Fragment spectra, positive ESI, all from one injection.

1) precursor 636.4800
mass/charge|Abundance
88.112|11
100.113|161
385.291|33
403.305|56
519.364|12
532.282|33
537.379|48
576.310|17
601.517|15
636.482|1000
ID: Low-mass fragments fit 100.113 C6H14N+, 88.112 C5H14N+. No formula scored well. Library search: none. tR 228 s.

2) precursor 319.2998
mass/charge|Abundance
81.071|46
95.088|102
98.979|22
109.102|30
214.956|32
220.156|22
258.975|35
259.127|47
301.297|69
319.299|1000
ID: Ion formula probably C22H39O+. Another ion of the same compound would help confirm this. tR 229 s.

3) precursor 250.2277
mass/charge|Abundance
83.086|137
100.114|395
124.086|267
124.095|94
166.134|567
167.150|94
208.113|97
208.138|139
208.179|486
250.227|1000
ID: Low-mass fragments fit 166.134 C9H16N3+, 83.086 C6H11+. No formula scored well. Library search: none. tR 237 s.

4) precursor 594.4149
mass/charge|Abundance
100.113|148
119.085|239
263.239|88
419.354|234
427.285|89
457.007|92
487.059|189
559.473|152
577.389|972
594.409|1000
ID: Mass differences fit NH3 to 577.389. Low-mass fragments fit 100.113 C6H14N+. No formula scored well. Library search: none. tR 261 s.

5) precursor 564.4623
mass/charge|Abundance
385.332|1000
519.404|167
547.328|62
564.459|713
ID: Mass differences fit C2H7N to 519.404. Candidate ion formulas, none certain: C34H62NO5+ 0.75. If C34H62NO5+: main product ions: 519.404 C32H55O5+, 385.332 C23H45O4+. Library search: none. tR 334 s.

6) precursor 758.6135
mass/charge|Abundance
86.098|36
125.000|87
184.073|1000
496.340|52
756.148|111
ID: C42H85N3O6P+; most likely C42H81N2O6P as [M+NH4]+. No structure assigned. Confidence 0.80. tR 383 s.

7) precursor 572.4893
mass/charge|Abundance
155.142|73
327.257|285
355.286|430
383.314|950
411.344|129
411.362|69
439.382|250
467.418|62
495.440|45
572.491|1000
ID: Ion formula probably C33H66NO6+. The call may need more than this one scan. tR 430 s.

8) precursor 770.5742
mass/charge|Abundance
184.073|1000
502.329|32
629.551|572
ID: Ion formula probably C43H81NO8P+. Class: Glycerophospholipids. Confidence 0.78. tR 431 s.

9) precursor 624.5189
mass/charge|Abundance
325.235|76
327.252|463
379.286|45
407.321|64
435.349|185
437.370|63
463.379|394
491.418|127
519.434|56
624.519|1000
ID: Ion formula probably C37H70NO6+. tR 448 s.

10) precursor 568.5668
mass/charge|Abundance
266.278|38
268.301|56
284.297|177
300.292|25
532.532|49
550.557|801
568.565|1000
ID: Mass differences fit H2O to 550.557. Main product ions: 550.557 C36H72NO2+, 284.297 C18H38NO+, 268.301 C18H38N+. Probably Cer 36:0;O2, C36H73NO3, as [M+H]+. Confidence 0.89. tR 456 s.

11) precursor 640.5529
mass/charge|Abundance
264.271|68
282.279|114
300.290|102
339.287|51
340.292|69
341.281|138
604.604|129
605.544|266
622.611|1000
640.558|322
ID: Main product ions: 300.290 C18H38NO2+, 282.279 C18H36NO+. Ion formula probably C38H74NO6+. tR 487 s.

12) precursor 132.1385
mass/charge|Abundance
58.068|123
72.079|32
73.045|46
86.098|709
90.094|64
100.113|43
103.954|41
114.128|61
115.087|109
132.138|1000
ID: Mass differences fit C2H6O to 86.098. Ion formula probably C7H18NO+. The call may need more than this one scan. Confidence 0.82. tR 509 s.

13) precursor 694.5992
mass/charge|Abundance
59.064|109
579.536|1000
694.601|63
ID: Candidate ion formulas, none certain: C42H80NO6+ 0.84. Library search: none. tR 518 s.

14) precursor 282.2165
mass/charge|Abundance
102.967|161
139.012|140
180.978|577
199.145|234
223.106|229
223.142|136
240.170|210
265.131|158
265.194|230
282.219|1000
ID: Mass differences fit C3H6 to 240.170. No formula scored well. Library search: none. tR 523 s.

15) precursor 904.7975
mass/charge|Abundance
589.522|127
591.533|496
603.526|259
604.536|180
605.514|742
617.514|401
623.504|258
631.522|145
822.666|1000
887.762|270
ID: Ion formula probably C56H106NO7+. Another ion of the same compound would help confirm this. tR 578 s.

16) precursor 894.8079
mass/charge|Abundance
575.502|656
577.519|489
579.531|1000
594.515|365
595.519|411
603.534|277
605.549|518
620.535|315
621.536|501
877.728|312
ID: Ion formula probably C55H108NO7+. tR 580 s.

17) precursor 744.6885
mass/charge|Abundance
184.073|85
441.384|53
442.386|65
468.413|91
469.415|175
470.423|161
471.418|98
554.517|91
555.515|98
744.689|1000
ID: Candidate ion formulas, none certain: C48H90NO4+ 0.47. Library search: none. tR 584 s.

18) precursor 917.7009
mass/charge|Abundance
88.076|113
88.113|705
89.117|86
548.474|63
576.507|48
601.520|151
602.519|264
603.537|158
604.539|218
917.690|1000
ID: Ion formula probably C57H98KO6+. Another ion of the same compound would help confirm this. tR 603 s.

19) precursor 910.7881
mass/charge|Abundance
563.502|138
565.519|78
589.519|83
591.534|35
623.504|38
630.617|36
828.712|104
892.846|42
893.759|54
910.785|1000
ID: Main product ions: 893.759 C58H101O6+, 828.712 C52H94NO6+, 623.504 C41H67O4+, 591.534 C38H71O4+, 589.519 C38H69O4+, 565.519 C36H69O4+. The ion is C58H104NO6+. Class: Glycerolipids. Confidence 1.00. tR 616 s.

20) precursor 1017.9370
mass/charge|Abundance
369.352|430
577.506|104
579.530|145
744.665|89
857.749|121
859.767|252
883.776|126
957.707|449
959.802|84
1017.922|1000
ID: No formula scored well. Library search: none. tR 642 s.

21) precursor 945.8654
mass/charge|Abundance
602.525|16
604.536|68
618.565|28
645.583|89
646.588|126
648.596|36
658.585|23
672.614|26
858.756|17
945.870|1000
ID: No formula scored well. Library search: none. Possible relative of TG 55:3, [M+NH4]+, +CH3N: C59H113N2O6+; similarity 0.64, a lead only. tR 649 s.

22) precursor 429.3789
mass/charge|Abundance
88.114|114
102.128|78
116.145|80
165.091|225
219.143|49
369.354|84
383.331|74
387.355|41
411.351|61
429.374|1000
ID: Low-mass fragments fit 102.128 C6H16N+. No formula scored well. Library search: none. tR 655 s.

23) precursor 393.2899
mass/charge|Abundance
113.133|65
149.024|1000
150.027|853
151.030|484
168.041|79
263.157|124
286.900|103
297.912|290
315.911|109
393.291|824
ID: Low-mass fragments fit 168.041 C6H6N3O3+, 113.133 C8H17+. No formula scored well. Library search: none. tR 657 s.

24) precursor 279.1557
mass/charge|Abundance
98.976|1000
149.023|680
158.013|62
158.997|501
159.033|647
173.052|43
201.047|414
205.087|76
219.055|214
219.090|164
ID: Reads as calcium adduct ion (CaC10H27N2O4+). Confidence 0.73. tR 686 s.

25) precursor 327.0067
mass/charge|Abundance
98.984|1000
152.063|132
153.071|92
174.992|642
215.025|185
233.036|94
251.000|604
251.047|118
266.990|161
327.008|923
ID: Ion formula probably C9H19Cl3O4P+. This scan alone may not settle the call. Confidence 0.56. tR 701 s.
Candidates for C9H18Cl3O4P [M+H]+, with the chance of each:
Tris(1-chloro-2-propyl)phosphate, CC(CCl)OP(=O)(OC(C)CCl)OC(C)CCl: 0.11
none of these: 0.89

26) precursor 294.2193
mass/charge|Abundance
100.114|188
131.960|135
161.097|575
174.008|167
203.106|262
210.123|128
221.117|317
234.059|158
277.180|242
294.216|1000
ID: No formula scored well. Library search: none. tR 705 s.

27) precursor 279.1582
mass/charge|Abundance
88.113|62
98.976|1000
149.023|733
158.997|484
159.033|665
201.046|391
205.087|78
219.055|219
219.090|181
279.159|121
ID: Reads as calcium adduct ion (CaC10H27N2O4+). Confidence 0.73. tR 773 s.

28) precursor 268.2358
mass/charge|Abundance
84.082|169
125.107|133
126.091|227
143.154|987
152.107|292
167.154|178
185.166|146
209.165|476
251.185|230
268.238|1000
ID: Low-mass fragments fit 143.154 C8H19N2+. No formula scored well. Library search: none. tR 802 s.

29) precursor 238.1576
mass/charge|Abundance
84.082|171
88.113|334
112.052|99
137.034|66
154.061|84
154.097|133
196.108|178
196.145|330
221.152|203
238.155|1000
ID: Low-mass fragments fit 88.113 C5H14N+, 84.082 C5H10N+. Possible markers: 84.082 (lysine or pipecolate immonium). No formula scored well. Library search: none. tR 882 s.

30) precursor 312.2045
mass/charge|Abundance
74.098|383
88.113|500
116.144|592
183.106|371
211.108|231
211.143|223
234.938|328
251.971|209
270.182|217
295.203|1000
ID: Low-mass fragments fit 116.144 C7H18N+, 88.113 C5H14N+. No formula scored well. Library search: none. tR 1010 s.

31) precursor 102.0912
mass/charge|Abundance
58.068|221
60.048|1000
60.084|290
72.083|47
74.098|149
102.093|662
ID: Ion formula probably C5H12NO+. tR 1079 s.

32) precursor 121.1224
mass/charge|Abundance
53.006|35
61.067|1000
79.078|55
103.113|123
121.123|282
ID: Mass differences fit H2O to 103.113. Ion formula probably C6H17O2+. Some main peaks are unassigned, so the spectrum may be mixed. tR 1128 s.

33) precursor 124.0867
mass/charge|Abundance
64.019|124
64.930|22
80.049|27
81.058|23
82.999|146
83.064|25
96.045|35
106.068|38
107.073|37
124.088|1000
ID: Ion formula probably C6H10N3+. This scan alone may not settle the call. tR 1129 s.

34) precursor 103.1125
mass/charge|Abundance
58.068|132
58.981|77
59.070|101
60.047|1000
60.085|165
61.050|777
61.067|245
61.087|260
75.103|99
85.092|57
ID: Mass differences fit C3H6 to 61.067. No formula scored well. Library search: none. tR 1141 s.

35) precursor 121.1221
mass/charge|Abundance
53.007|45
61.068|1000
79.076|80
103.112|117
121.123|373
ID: Mass differences fit H2O to 103.112. Ion formula probably C6H17O2+. Some main peaks are unassigned, so the spectrum may be mixed. tR 1172 s.

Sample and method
Source: Homo sapiens
Method: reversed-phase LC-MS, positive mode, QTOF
Treatment: rest
Material: plasma
Clinical group: scleroderma, low risk of PAH
Data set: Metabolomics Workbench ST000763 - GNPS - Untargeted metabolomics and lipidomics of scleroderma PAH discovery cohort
